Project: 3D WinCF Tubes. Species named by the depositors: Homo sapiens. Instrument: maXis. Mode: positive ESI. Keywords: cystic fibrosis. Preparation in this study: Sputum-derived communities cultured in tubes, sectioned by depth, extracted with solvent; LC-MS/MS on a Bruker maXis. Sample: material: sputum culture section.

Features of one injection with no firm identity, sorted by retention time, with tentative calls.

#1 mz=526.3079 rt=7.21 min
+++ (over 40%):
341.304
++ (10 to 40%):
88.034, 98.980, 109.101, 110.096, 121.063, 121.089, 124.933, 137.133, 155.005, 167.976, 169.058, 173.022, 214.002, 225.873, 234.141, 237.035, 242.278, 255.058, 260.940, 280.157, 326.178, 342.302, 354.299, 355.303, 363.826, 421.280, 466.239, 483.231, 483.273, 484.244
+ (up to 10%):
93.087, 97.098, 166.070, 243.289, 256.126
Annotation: Low-mass fragments fit 137.133 C10H17+, 109.101 C8H13+.

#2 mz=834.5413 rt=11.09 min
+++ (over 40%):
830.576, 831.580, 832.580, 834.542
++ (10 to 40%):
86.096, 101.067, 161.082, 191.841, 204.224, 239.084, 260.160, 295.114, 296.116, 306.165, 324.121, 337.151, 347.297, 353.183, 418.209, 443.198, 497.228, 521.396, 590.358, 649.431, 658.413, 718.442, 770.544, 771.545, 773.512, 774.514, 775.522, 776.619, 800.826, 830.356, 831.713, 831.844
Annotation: Mass differences fit C2H4O2 to 774.514. Low-mass fragments fit 86.096 C5H12N+.

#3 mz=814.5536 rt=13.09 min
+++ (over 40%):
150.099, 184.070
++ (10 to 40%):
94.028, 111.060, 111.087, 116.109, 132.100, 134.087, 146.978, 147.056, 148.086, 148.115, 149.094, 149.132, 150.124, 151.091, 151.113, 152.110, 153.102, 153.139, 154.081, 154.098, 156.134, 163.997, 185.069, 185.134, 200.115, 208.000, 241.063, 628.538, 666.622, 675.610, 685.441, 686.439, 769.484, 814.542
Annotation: Low-mass fragments fit 153.139 C9H17N2+, 149.132 C11H17+.
